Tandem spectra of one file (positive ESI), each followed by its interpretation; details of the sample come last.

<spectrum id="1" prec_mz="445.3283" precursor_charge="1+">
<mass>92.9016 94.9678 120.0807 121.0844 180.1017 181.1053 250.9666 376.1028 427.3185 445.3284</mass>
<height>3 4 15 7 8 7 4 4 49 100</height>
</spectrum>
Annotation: Precursor loses H2O to 427.3185. Fragments with one fitting formula: 120.0807 C8H10N+. Possible markers: 120.0807 (phenylalanine immonium). RT 8.8 min.

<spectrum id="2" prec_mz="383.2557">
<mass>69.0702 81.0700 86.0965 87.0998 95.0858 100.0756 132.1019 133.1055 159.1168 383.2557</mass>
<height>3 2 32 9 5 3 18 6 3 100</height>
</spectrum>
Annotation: Fragments with one fitting formula: 159.1168 C12H15+, 132.1019 C6H14NO2+, 100.0756 C5H10NO+, 95.0858 C7H11+, 86.0965 C5H12N+, 81.0700 C6H9+, 69.0702 C5H9+. Possible markers: 86.0965 (leucine or isoleucine immonium). RT 8.0 min.

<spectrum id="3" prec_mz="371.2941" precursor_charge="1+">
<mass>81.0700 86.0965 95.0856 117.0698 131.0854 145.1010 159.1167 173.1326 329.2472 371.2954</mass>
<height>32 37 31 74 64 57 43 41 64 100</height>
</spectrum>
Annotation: Precursor loses C3H6 to 329.2472. Fragments with one fitting formula: 173.1326 C13H17+, 159.1167 C12H15+, 145.1010 C11H13+, 131.0854 C10H11+, 117.0698 C9H9+, 95.0856 C7H11+, 86.0965 C5H12N+, 81.0700 C6H9+. Possible markers: 86.0965 (leucine or isoleucine immonium). RT 8.1 min.

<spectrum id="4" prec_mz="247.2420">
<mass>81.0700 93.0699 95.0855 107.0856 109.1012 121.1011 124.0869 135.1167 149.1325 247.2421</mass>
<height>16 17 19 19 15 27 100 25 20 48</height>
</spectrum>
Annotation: Ion formula C18H31+; adduct and structure open. RT 8.4 min.
Peaks:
  247.2421 precursor
  149.1325 C11H17+
  135.1167 C10H15+
  121.1011 C9H13+
  109.1012 C8H13+
  107.0856 C8H11+
  95.0855 C7H11+
  93.0699 C7H9+
  81.0700 C6H9+
Structure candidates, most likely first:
  octadeca-7,9,12-trien-6-ol, CCCCCC=CCC=CC=CC(O)CCCCC as [M+H-H2O]+: 0.16
  octadeca-9,12,15-trien-8-ol, CCC=CCC=CCC=CC(O)CCCCCCC as [M+H-H2O]+: 0.08
  octadeca-3,6,9,12-tetraene, CCC=CCC=CCC=CCC=CCCCCC as [M+H]+: 0.06
  not listed: 0.70

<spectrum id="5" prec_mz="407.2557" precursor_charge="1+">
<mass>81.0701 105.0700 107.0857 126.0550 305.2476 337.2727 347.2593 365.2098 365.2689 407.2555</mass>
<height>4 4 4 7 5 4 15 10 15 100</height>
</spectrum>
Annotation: Ion formula C25H36NaO3+; adduct and structure open. Another ion of the same compound would help confirm this. RT 8.0 min.
Peaks:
  407.2555 precursor
  365.2098 C22H30NaO3+
  305.2476 C20H33O2+
  107.0857 C8H11+
  105.0700 C8H9+
  81.0701 C6H9+

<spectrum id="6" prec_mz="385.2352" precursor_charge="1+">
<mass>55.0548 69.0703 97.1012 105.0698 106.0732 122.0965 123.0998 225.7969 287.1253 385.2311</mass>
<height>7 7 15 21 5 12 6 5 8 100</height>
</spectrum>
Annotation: Fragments with one fitting formula: 122.0965 C8H12N+, 105.0698 C8H9+, 97.1012 C7H13+, 69.0703 C5H9+. RT 8.6 min.

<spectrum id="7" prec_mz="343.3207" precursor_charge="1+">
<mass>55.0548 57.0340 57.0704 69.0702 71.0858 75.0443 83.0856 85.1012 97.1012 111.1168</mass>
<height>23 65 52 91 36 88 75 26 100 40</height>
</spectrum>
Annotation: Probably MG O-18:1, C21H42O3, as [M+H]+. RT 8.3 min.
Peaks:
  111.1168 C8H15+
  97.1012 C7H13+
  85.1012 C6H13+
  83.0856 C6H11+
  75.0443 C3H7O2+
  71.0858 C5H11+
  69.0702 C5H9+
  57.0704 C4H9+
  57.0340 C3H5O+
  55.0548 C4H7+

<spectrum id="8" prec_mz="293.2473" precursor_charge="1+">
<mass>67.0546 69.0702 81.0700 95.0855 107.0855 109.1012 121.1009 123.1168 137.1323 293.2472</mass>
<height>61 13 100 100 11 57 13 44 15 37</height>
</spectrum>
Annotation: Tentatively the lipid FA 18:3 methyl ester (C19H32O2, [M+H]+). RT 8.5 min.
Peaks:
  293.2472 precursor
  137.1323 C10H17+
  123.1168 C9H15+
  121.1009 C9H13+
  109.1012 C8H13+
  107.0855 C8H11+
  95.0855 C7H11+
  81.0700 C6H9+
  69.0702 C5H9+
  67.0546 C5H7+

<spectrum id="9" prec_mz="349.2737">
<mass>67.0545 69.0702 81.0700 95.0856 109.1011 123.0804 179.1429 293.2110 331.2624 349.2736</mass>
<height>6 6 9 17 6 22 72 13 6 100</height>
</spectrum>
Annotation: [M+H]+ of C22H36O3; a weak lead is 12,15-Epoxy-13,14-dimethyleicosa-10,12,14-trienoic acid, CCCCCc1oc(C=CCCCCCCCCC(=O)O)c(C)c1C or something close to it. RT 8.6 min.
Peaks:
  349.2736 precursor
  331.2624 C22H35O2+
  293.2110 C18H29O3+
  179.1429 C12H19O+
  123.0804 C8H11O+
  109.1011 C8H13+
  95.0856 C7H11+
  81.0700 C6H9+
  69.0702 C5H9+
  67.0545 C5H7+
Structure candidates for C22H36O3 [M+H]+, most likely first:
  12,15-Epoxy-13,14-dimethyleicosa-10,12,14-trienoic acid, CCCCCc1oc(C=CCCCCCCCCC(=O)O)c(C)c1C: 0.53
  not listed: 0.47

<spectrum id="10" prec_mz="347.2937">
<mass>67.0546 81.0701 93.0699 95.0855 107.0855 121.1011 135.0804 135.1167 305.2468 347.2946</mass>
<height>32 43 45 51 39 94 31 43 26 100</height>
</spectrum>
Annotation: Tentatively the lipid FA 23:4 (C23H38O2, [M+H]+). RT 8.2 min.
Peaks:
  347.2946 precursor
  305.2468 C20H33O2+
  135.1167 C10H15+
  135.0804 C9H11O+
  121.1011 C9H13+
  107.0855 C8H11+
  95.0855 C7H11+
  93.0699 C7H9+
  81.0701 C6H9+
  67.0546 C5H7+

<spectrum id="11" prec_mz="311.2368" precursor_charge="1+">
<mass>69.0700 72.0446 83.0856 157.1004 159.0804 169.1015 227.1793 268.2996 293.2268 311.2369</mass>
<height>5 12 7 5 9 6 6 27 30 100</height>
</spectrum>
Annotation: Ion formula probably C22H31O+. RT 8.6 min.
Peaks:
  311.2369 precursor
  293.2268 C22H29+
  227.1793 C17H23+
  169.1015 C13H13+
  159.0804 C11H11O+
  157.1004 C12H13+
  83.0856 C6H11+
  69.0700 C5H9+

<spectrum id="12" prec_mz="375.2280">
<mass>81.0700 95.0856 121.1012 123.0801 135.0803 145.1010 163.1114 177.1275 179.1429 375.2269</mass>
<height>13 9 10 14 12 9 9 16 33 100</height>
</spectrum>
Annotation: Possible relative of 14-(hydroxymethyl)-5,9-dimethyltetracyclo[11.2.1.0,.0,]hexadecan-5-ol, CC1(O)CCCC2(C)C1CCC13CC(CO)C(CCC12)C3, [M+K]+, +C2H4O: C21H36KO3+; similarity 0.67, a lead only. Fragments with one fitting formula: 163.1114 C11H15O+, 145.1010 C11H13+, 135.0803 C9H11O+, 123.0801 C8H11O+, 121.1012 C9H13+, 95.0856 C7H11+, 81.0700 C6H9+. RT 8.0 min.

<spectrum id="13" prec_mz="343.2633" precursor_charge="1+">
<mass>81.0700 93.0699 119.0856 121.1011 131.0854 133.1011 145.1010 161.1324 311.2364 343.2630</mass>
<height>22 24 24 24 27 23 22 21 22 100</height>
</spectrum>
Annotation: Probably FA 22:6 methyl ester, C23H34O2, as [M+H]+. RT 8.6 min.
Peaks:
  343.2630 precursor
  311.2364 C22H31O+
  161.1324 C12H17+
  145.1010 C11H13+
  133.1011 C10H13+
  131.0854 C10H11+
  121.1011 C9H13+
  119.0856 C9H11+
  93.0699 C7H9+
  81.0700 C6H9+

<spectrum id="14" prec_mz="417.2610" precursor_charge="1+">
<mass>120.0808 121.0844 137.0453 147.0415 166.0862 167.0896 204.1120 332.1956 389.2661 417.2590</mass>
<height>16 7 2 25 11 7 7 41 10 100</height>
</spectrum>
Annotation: Precursor loses CO to 389.2661. Fragments with one fitting formula: 137.0453 C5H5N4O+, 120.0808 C8H10N+. Possible markers: 120.0808 (phenylalanine immonium). RT 8.0 min.

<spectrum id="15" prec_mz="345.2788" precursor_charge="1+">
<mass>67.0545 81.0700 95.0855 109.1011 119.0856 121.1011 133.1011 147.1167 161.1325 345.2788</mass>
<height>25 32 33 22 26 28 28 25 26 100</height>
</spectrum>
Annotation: Tentatively the lipid FA 22:4;O methyl ester (C23H38O3, [M+H-H2O]+). RT 8.8 min.
Peaks:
  345.2788 precursor
  161.1325 C12H17+
  147.1167 C11H15+
  133.1011 C10H13+
  121.1011 C9H13+
  119.0856 C9H11+
  109.1011 C8H13+
  95.0855 C7H11+
  81.0700 C6H9+
  67.0545 C5H7+

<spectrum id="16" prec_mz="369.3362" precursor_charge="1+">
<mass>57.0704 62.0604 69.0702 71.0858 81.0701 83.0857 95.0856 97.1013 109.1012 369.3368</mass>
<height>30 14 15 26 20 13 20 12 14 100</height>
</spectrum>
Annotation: Probably MG 20:0, C23H46O4, as [M+H-H2O]+. RT 8.6 min.
Peaks:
  369.3368 precursor
  109.1012 C8H13+
  97.1013 C7H13+
  95.0856 C7H11+
  83.0857 C6H11+
  81.0701 C6H9+
  71.0858 C5H11+
  69.0702 C5H9+
  57.0704 C4H9+

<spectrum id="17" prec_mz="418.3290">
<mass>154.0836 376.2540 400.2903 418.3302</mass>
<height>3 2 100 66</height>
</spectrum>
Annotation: Ion formula C24H45NNaO3+; adduct and structure open. Another ion of the same compound would help confirm this. RT 8.3 min.

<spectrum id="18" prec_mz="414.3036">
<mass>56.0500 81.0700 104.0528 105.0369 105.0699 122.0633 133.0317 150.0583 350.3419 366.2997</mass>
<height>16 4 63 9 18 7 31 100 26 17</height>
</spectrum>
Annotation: Probably FA 18:1 amide of methionine, C23H43NO3S, as [M+H]+. RT 8.0 min.
Peaks:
  366.2997 C22H40NO3+
  350.3419 C23H44NO+
  150.0583 C5H12NO2S+
  133.0317 C5H9O2S+
  122.0633 C4H12NOS+
  105.0699 C8H9+
  105.0369 C4H9OS+
  104.0528 C4H10NS+
  56.0500 C3H6N+

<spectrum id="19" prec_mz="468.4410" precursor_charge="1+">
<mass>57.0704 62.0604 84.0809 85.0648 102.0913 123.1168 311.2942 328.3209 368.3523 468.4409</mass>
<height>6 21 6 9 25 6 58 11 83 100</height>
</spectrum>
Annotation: [M+H]+ of C29H57NO3; probably CCCCCCCCCCCCCCCCCC(=O)OCCN1C(C)(C)CC(O)CC1(C)C or a near isomer. RT 8.0 min.
Peaks:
  468.4409 precursor
  368.3523 C23H46NO2+
  328.3209 C20H42NO2+
  311.2942 C20H39O2+
  123.1168 C9H15+
  102.0913 C5H12NO+
  85.0648 C5H9O+
  84.0809 C5H10N+
  62.0604 C2H8NO+
  57.0704 C4H9+
Structure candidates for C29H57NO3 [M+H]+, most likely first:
  CCCCCCCCCCCCCCCCCC(=O)OCCN1C(C)(C)CC(O)CC1(C)C: 0.72
  not listed: 0.28

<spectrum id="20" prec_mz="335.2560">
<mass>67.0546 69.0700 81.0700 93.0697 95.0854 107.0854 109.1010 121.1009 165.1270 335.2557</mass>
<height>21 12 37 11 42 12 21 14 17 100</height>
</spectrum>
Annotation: Ion C19H36NaO3+, likely [M+Na]+ of C19H36O3; structure open. Another ion of the same compound would help confirm this. RT 8.3 min.
Peaks:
  335.2557 precursor
  165.1270 C11H17O+
  121.1009 C9H13+
  109.1010 C8H13+
  107.0854 C8H11+
  95.0854 C7H11+
  93.0697 C7H9+
  81.0700 C6H9+
  69.0700 C5H9+
  67.0546 C5H7+

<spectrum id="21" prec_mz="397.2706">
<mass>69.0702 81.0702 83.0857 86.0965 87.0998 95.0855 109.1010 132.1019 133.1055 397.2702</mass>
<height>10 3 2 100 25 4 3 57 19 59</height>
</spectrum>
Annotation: Fragments with one fitting formula: 132.1019 C6H14NO2+, 86.0965 C5H12N+, 69.0702 C5H9+. Possible markers: 86.0965 (leucine or isoleucine immonium). RT 8.3 min.

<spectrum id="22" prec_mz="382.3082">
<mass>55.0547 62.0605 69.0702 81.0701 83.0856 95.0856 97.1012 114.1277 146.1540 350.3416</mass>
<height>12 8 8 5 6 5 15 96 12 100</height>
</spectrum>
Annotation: Ion C24H41NNaO+, likely [M+Na]+ of C24H41NO; structure open. Another ion of the same compound would help confirm this. RT 8.8 min.
Peaks:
  146.1540 C8H20NO+
  114.1277 C7H16N+
  97.1012 C7H13+
  95.0856 C7H11+
  83.0856 C6H11+
  81.0701 C6H9+
  69.0702 C5H9+
  62.0605 C2H8NO+
  55.0547 C4H7+

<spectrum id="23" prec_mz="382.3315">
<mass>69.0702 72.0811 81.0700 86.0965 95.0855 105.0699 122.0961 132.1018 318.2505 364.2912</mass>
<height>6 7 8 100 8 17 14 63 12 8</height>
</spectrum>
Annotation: Tentatively the lipid FA 17:1 amide of leucine (C23H43NO3, [M+H]+). RT 8.1 min.
Peaks:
  132.1018 C6H14NO2+
  122.0961 C8H12N+
  105.0699 C8H9+
  95.0855 C7H11+
  86.0965 C5H12N+
  81.0700 C6H9+
  72.0811 C4H10N+
  69.0702 C5H9+

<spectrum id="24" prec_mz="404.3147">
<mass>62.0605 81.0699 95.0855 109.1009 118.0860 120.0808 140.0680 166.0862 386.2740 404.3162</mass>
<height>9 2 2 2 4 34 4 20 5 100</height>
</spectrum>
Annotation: [M+H]+ of C25H41NO3; probably Phe-C16:0, CCCCCCCCCCCCCCCC(=O)NC(Cc1ccccc1)C(=O)O or a near isomer. Class: Carboxylic acids and derivatives. RT 8.1 min.
Peaks:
  404.3162 precursor
  166.0862 C9H12NO2+
  120.0808 C8H10N+
  118.0860 C5H12NO2+
  109.1009 C8H13+
  95.0855 C7H11+
  81.0699 C6H9+
  62.0605 C2H8NO+
Structure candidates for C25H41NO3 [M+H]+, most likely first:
  Phe-C16:0, CCCCCCCCCCCCCCCC(=O)NC(Cc1ccccc1)C(=O)O: 0.77
  not listed: 0.23

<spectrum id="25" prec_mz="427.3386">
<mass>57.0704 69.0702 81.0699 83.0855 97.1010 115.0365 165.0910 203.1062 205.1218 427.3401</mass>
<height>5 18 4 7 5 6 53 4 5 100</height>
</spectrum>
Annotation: Fragments with one fitting formula: 97.1010 C7H13+, 83.0855 C6H11+, 81.0699 C6H9+, 69.0702 C5H9+, 57.0704 C4H9+. RT 8.1 min.

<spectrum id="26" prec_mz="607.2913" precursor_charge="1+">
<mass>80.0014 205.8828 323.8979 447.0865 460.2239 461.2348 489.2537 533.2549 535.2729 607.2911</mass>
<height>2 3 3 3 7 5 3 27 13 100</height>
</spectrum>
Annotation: Ion formula probably C36H39N4O5+. RT 8.4 min.
Peaks:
  607.2911 precursor
  535.2729 C35H37NO4+•
  533.2549 C33H33N4O3+
  489.2537 C33H33N2O2+
  460.2239 C27H30N3O4+
Structure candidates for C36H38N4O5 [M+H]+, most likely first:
  C=Cc1c(C)c2cc3[nH]c(c(C)c3C=C)c(=O)c3nc(cc4[nH]c(cc1[nH]2)c(C)c4CCC(=O)OC)C(CCC(=O)OC)=C3C: 0.25
  not listed: 0.75

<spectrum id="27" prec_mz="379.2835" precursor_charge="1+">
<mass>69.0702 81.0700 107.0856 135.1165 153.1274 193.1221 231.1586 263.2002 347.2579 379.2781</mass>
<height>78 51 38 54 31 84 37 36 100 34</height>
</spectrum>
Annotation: Ion formula probably C23H39O4+. RT 8.7 min.
Peaks:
  347.2579 C22H35O3+
  263.2002 C17H27O2+
  231.1586 C12H23O4+
  193.1221 C12H17O2+
  153.1274 C10H17O+
  135.1165 C10H15+
  107.0856 C8H11+
  81.0700 C6H9+
  69.0702 C5H9+

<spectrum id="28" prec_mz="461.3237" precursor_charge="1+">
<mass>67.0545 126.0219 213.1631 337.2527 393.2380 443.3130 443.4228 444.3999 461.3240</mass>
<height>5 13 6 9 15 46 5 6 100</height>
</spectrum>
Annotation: Ion formula probably C26H46NaO5+. This scan alone may not settle the call. RT 8.5 min.
Peaks:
  461.3240 precursor
  443.3130 C26H44NaO4+
  337.2527 C24H33O+
  213.1631 C16H21+
  67.0545 C5H7+

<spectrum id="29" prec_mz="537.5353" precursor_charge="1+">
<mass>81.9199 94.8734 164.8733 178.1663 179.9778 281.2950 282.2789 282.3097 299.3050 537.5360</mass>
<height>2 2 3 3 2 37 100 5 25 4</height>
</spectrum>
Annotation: [M+H]+ of C34H68N2O2; probably N-[2-(hexadecanoylamino)ethyl]hexadecanamide, CCCCCCCCCCCCCCCC(=O)NCCNC(=O)CCCCCCCCCCCCCCC or a near isomer. RT 8.7 min.
Peaks:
  537.5360 precursor
  299.3050 C18H39N2O+
  282.2789 C18H36NO+
  281.2950 C18H37N2+
Structure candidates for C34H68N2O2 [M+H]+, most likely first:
  N-[2-(hexadecanoylamino)ethyl]hexadecanamide, CCCCCCCCCCCCCCCC(=O)NCCNC(=O)CCCCCCCCCCCCCCC: 0.72
  2-hexyl-N-[2-(2-hexyldecanoylamino)ethyl]decanamide, CCCCCCCCC(CCCCCC)C(=O)NCCNC(=O)C(CCCCCC)CCCCCCCC: 0.04
  not listed: 0.24

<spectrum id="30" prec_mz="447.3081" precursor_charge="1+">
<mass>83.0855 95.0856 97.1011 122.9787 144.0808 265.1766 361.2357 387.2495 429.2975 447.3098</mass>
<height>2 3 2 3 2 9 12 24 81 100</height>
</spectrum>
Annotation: Ion formula probably C25H44NaO5+. RT 8.1 min.
Peaks:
  447.3098 precursor
  429.2975 C25H42NaO4+
  387.2495 C22H36NaO4+
  361.2357 C20H34NaO4+
  265.1766 C14H26NaO3+

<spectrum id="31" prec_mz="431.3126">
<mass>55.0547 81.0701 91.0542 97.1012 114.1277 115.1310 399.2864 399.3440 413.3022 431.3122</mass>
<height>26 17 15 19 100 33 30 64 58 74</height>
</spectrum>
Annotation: Ion formula C25H44NaO4+; adduct and structure open. Another ion of the same compound would help confirm this. RT 8.5 min.
Peaks:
  431.3122 precursor
  413.3022 C25H42NaO3+
  399.2864 C24H40NaO3+
  97.1012 C7H13+
  91.0542 C7H7+
  81.0701 C6H9+
  55.0547 C4H7+

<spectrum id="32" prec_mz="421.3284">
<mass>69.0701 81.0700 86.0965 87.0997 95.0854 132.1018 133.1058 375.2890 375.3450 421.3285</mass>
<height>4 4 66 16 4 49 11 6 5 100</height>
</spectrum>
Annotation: Fragments with one fitting formula: 132.1018 C6H14NO2+, 95.0854 C7H11+, 86.0965 C5H12N+, 81.0700 C6H9+, 69.0701 C5H9+. Possible markers: 86.0965 (leucine or isoleucine immonium). RT 8.1 min.

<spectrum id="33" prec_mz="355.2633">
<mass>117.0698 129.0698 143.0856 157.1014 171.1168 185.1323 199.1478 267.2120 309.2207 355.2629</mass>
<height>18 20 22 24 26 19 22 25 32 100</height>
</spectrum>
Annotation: Ion C24H35O2+, likely [M+H-H2O]+ of C24H36O3; structure open. RT 8.0 min.
Peaks:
  355.2629 precursor
  309.2207 C22H29O+
  199.1478 C15H19+
  185.1323 C14H17+
  171.1168 C13H15+
  157.1014 C12H13+
  143.0856 C11H11+
  129.0698 C10H9+
  117.0698 C9H9+

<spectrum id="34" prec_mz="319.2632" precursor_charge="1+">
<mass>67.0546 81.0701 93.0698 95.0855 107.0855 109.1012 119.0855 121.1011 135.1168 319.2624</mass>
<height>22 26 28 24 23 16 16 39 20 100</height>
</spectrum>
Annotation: Tentatively the lipid FA 20:3;O methyl ester (C21H36O3, [M+H-H2O]+). RT 8.2 min.
Peaks:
  319.2624 precursor
  135.1168 C10H15+
  121.1011 C9H13+
  119.0855 C9H11+
  109.1012 C8H13+
  107.0855 C8H11+
  95.0855 C7H11+
  93.0698 C7H9+
  81.0701 C6H9+
  67.0546 C5H7+

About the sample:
Source given for the study: environmental samples
MS platform: Q Exactive
Method: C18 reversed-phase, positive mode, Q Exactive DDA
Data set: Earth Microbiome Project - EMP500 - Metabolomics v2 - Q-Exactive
